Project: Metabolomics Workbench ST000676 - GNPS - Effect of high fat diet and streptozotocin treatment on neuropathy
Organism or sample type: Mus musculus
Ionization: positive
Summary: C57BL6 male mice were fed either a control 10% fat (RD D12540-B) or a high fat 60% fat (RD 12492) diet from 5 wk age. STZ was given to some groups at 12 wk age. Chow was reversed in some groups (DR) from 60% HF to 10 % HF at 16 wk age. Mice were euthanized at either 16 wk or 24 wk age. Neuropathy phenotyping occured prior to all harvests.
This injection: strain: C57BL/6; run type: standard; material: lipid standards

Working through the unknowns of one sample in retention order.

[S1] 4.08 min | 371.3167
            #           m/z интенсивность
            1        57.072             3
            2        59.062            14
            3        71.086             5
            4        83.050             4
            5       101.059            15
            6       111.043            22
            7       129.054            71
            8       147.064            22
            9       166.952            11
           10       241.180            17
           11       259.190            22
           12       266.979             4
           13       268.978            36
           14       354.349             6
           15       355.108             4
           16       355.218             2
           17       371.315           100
[M+H]+ of C22H42O4; best candidate, uncertain: Di(2-ethylhexyl) adipate, CCCCC(CC)COC(=O)CCCCC(=O)OCC(CC)CCCC. Estimated probability 0.55.
Annotated peaks: 371.315 precursor | 259.190 C14H27O4+ loss of C8H16 | 241.180 C14H25O3+ loss of C8H18O | 147.064 C6H11O4+ | 129.054 C6H9O3+ | 111.043 C6H7O2+ | 101.059 C5H9O2+ | 83.050 C5H7O+ | 71.086 C5H11+
Ranked candidates for C22H42O4 [M+H]+: 0.55 Di(2-ethylhexyl) adipate, CCCCC(CC)COC(=O)CCCCC(=O)OCC(CC)CCCC | 0.12 Dioctyl adipate, CCCCCCCCOC(=O)CCCCC(=O)OCCCCCCCC | 0.04 bis(6-methylheptyl) hexanedioate, CC(C)CCCCCOC(=O)CCCCC(=O)OCCCCCC(C)C | 0.29 not listed

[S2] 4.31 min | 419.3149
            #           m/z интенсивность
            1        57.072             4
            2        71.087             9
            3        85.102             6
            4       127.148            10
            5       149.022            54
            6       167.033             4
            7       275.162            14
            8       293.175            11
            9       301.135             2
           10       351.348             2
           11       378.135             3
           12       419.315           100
[M+H]+ of C26H42O4; probably Diisononyl phthalate, CC(C)CCCCCCOC(=O)c1ccccc1C(=O)OCCCCCCC(C)C or a near isomer. Estimated probability 0.76.
Annotated peaks: 419.315 precursor | 293.175 C17H25O4+ loss of C9H18 | 275.162 C17H23O3+ loss of C9H20O | 167.033 C8H7O4+ | 149.022 C8H5O3+ | 127.148 C9H19+ | 85.102 C6H13+ | 71.087 C5H11+
Ranked candidates for C26H42O4 [M+H]+: 0.76 Diisononyl phthalate, CC(C)CCCCCCOC(=O)c1ccccc1C(=O)OCCCCCCC(C)C | 0.08 Bis(3,5,5-trimethylhexyl) phthalate, CC(CCOC(=O)c1ccccc1C(=O)OCCC(C)CC(C)(C)C)CC(C)(C)C | 0.16 not listed

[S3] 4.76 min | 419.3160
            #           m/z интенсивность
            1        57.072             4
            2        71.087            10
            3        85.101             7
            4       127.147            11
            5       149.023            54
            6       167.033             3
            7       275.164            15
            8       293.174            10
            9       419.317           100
[M+H]+ of C26H42O4; probably Diisononyl phthalate, CC(C)CCCCCCOC(=O)c1ccccc1C(=O)OCCCCCCC(C)C or a near isomer. Estimated probability 0.76.
Annotated peaks: 419.317 precursor | 293.174 C17H25O4+ loss of C9H18 | 275.164 C17H23O3+ loss of C9H20O | 167.033 C8H7O4+ | 149.023 C8H5O3+ | 127.147 C9H19+ | 85.101 C6H13+ | 71.087 C5H11+
Ranked candidates for C26H42O4 [M+H]+: 0.76 Diisononyl phthalate, CC(C)CCCCCCOC(=O)c1ccccc1C(=O)OCCCCCCC(C)C | 0.08 Bis(3,5,5-trimethylhexyl) phthalate, CC(CCOC(=O)c1ccccc1C(=O)OCCC(C)CC(C)(C)C)CC(C)(C)C | 0.16 not listed

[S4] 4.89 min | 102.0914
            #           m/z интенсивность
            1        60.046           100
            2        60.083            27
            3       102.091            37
Best ion formula, uncertain: C5H12NO+.

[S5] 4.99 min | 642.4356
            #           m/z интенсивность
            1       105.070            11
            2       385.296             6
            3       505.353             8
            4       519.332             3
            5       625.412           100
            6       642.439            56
Best ion formula, uncertain: C38H60NO7+. Estimated probability 0.51.
Annotated peaks: 642.439 precursor | 625.412 C38H57O7+ loss of NH3 | 505.353 C30H49O6+ loss of C8H11NO | 385.296 C22H41O5+ | 105.070 C8H9+
Ranked candidates for C38H56O7 [M+NH4]+: 0.10 CCCCCCCCCCCCCCCC(=O)OCC(O)C1OC(c2ccc(C)cc2)OC2COC(c3ccc(C)cc3)OC21 (in silico) | 0.90 not listed

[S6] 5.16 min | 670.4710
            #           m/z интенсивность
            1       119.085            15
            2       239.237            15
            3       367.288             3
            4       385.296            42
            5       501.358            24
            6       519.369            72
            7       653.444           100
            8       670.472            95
Precursor loses NH3 to 653.444. Low-mass fragments fit 119.085 C9H11+. Formula candidates: C40H64NO7+ 0.37; C37H68NO7S+ 0.12.

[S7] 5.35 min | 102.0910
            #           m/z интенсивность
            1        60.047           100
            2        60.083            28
Best ion formula, uncertain: C5H12NO+. Much of the strong signal is not assigned to this ion.

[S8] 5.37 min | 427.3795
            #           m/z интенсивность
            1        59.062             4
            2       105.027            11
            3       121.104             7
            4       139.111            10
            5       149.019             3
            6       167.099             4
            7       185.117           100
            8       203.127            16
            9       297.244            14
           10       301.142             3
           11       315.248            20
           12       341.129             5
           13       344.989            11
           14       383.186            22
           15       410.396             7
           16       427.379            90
Likely formula C26H50O4 ([M+H]+, ion C26H51O4+). A better scan would help confirm this. Estimated probability 0.88.
Annotated peaks: 427.379 precursor | 203.127 C10H19O4+ | 185.117 C10H17O3+ | 139.111 C9H15O+
Ranked candidates for C26H50O4 [M+H]+: 0.07 Dioctyl sebacate, CCCCCCCCOC(=O)CCCCCCCCC(=O)OCCCCCCCC | 0.04 bis (2ethylhexyl) sebacate, CCCCC(CC)COC(=O)CCCCCCCCC(=O)OCC(CC)CCCC | 0.03 bis(2-ethylhexyl) 2-methylnonanedioate, CCCCC(CC)COC(=O)CCCCCCC(C)C(=O)OCC(CC)CCCC | 0.86 not listed

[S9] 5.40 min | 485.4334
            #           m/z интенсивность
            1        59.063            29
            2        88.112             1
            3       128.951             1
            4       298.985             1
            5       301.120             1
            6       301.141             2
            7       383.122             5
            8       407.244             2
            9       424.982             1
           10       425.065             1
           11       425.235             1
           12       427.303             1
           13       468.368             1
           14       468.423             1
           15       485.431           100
Best ion formula, uncertain: C28H57N2O4+. Another ion of the same compound would help confirm this.

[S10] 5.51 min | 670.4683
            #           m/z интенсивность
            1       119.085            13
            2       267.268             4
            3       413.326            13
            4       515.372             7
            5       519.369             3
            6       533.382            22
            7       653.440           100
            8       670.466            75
Likely formula C40H60O7 ([M+NH4]+, ion C40H64NO7+). Estimated probability 0.79.
Annotated peaks: 670.466 precursor | 653.440 C40H61O7+ loss of NH3 | 533.382 C32H53O6+ loss of C8H11NO | 515.372 C32H51O5+ loss of C8H13NO2 | 413.326 C24H45O5+ | 267.268 C18H35O+ | 119.085 C9H11+
Ranked candidates for C40H60O7 [M+NH4]+: 0.30 CCCCCCCCCCCCCCCCCC(=O)OCC(O)C1OC(c2ccc(C)cc2)OC2COC(c3ccc(C)cc3)OC21 | 0.03 CCCCCCCCCCCCCCCCCC(=O)OCC(O)C1OC(c2ccc(C)c(C)c2)OC2COC(c3ccccc3)OC21 (in silico) | 0.03 CCCCCCCCCCCCCCCC(=O)OCC(O)C1OC(c2ccc(CC)cc2)OC2COC(c3ccc(CC)cc3)OC21 (in silico) | 0.64 not listed

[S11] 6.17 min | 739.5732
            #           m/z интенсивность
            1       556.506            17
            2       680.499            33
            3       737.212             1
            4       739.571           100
Likely formula C40H81N2O6P ([M+Na]+, ion C40H81N2NaO6P+). Estimated probability 0.89.
Annotated peaks: 739.571 precursor | 680.499 C37H72NNaO6P+ loss of C3H9N

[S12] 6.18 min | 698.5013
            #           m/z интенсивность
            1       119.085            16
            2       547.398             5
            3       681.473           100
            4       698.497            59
Best ion formula, uncertain: C42H68NO7+. Estimated probability 0.58.
Annotated peaks: 698.497 precursor | 681.473 C42H65O7+ loss of NH3 | 547.398 C33H55O6+ loss of C9H13NO | 119.085 C9H11+
Ranked candidates for C42H64O7 [M+NH4]+: 0.14 CCCCCCCCCCCCCCCCCC(=O)OCC(O)C1OC(c2ccc(C)c(C)c2)OC2COC(c3ccc(C)c(C)c3)OC21 | 0.86 not listed

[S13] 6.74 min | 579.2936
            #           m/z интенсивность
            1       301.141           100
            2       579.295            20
Best ion formula, uncertain: C32H44NaO8+. Another ion of the same compound would help confirm this. Estimated probability 0.55.

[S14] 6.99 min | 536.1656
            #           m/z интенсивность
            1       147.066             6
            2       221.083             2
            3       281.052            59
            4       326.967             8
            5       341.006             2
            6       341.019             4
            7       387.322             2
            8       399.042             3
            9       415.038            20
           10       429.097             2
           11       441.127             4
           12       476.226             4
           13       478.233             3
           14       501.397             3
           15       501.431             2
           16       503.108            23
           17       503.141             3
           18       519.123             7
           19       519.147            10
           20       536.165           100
Reads as siloxane background ion. Estimated probability 0.95.

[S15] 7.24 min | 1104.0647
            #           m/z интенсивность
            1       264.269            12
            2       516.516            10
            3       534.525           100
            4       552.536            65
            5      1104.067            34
Best ion formula, uncertain: C70H139N2O6+. Much of the strong signal is not assigned to this ion.

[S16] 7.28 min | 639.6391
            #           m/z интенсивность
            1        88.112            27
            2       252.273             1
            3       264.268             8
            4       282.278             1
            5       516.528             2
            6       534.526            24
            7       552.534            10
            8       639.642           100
Low-mass fragments fit 88.112 C5H14N+. Formula candidates: C40H83N2O3+ 0.19.

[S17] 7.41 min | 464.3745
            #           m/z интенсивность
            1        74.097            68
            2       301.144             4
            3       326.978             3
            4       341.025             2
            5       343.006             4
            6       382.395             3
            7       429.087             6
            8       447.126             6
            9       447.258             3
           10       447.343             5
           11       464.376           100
Best ion formula, uncertain: C28H50NO4+. Likely class: Steroids and steroid derivatives. Estimated probability 0.76.
Annotated peaks: 464.376 precursor | 447.343 C28H47O4+ loss of NH3 | 74.097 C4H12N+

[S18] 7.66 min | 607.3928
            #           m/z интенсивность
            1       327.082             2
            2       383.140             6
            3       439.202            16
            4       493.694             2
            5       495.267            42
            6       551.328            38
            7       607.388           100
Likely formula C38H55O4P ([M+H]+, ion C38H56O4P+). Likely class: Organic phosphoric acids and derivatives. Estimated probability 0.87.
Annotated peaks: 607.388 precursor | 551.328 C34H48O4P+ loss of C4H8 | 495.267 C30H40O4P+ loss of C8H16 | 439.202 C26H32O4P+ loss of C12H24 | 383.140 C22H24O4P+
Ranked candidates for C38H55O4P [M+H]+: 0.16 CC(C)(C)c1ccc(OP(=O)(Oc2ccc(C(C)(C)C)cc2C(C)(C)C)Oc2ccc(C(C)(C)C)cc2C(C)(C)C)cc1 (in silico) | 0.04 (2-tert-butylphenyl) bis(2,4-ditert-butylphenyl) phosphate, CC(C)(C)c1ccc(OP(=O)(Oc2ccccc2C(C)(C)C)Oc2ccc(C(C)(C)C)cc2C(C)(C)C)c(C(C)(C)C)c1 | 0.80 not listed

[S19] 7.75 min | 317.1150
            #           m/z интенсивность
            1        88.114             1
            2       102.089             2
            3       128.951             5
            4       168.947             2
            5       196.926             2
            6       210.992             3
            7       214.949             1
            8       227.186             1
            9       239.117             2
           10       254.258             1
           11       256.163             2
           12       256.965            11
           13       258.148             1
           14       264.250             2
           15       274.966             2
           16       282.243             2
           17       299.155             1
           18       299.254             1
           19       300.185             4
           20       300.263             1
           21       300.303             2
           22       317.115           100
Composition C16H22KO4+; not identified further. Another ion of the same compound would help confirm this.

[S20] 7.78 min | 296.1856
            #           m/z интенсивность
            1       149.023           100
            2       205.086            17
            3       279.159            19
[M+NH4]+ of C16H22O4; probably Dibutyl phthalate, CCCCOC(=O)c1ccccc1C(=O)OCCCC or a near isomer. Estimated probability 0.90.
Annotated peaks: 279.159 C16H23O4+ loss of NH3 | 149.023 C8H5O3+ loss of C8H21NO
Ranked candidates for C16H22O4 [M+NH4]+: 0.45 Dibutyl phthalate, CCCCOC(=O)c1ccccc1C(=O)OCCCC | 0.03 Diisobutyl phthalate, CC(C)COC(=O)c1ccccc1C(=O)OCC(C)C | 0.52 not listed

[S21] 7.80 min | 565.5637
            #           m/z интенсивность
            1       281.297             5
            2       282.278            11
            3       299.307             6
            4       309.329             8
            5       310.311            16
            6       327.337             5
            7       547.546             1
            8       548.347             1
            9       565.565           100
[M+H]+ of C36H72N2O2; probably N-[2-(hexadecanoylamino)ethyl]octadecanamide, CCCCCCCCCCCCCCCCCC(=O)NCCNC(=O)CCCCCCCCCCCCCCC or a near isomer. Estimated probability 0.73.
Annotated peaks: 565.565 precursor | 327.337 C20H43N2O+ | 310.311 C20H40NO+ | 299.307 C18H39N2O+ | 282.278 C18H36NO+
Ranked candidates for C36H72N2O2 [M+H]+: 0.73 N-[2-(hexadecanoylamino)ethyl]octadecanamide, CCCCCCCCCCCCCCCCCC(=O)NCCNC(=O)CCCCCCCCCCCCCCC | 0.27 not listed

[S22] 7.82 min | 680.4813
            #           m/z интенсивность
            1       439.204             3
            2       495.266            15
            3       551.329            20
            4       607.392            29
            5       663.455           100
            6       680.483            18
Likely Tris(2,4-di-tert-butylphenyl)phosphate, CC(C)(C)c1ccc(OP(=O)(Oc2ccc(C(C)(C)C)cc2C(C)(C)C)Oc2ccc(C(C)(C)C)cc2C(C)(C)C)c(C(C)(C)C)c1 (C42H63O4P, [M+NH4]+). Estimated probability 0.73.
Annotated peaks: 680.483 precursor | 663.455 C42H64O4P+ loss of NH3 | 607.392 C38H56O4P+ loss of C4H11N | 551.329 C34H48O4P+ loss of C8H19N | 495.266 C30H40O4P+ loss of C12H27N
Ranked candidates for C42H63O4P [M+NH4]+: 0.73 Tris(2,4-di-tert-butylphenyl)phosphate, CC(C)(C)c1ccc(OP(=O)(Oc2ccc(C(C)(C)C)cc2C(C)(C)C)Oc2ccc(C(C)(C)C)cc2C(C)(C)C)c(C(C)(C)C)c1 | 0.04 tris(3,5-ditert-butylphenyl) phosphate, CC(C)(C)c1cc(OP(=O)(Oc2cc(C(C)(C)C)cc(C(C)(C)C)c2)Oc2cc(C(C)(C)C)cc(C(C)(C)C)c2)cc(C(C)(C)C)c1 | 0.23 not listed
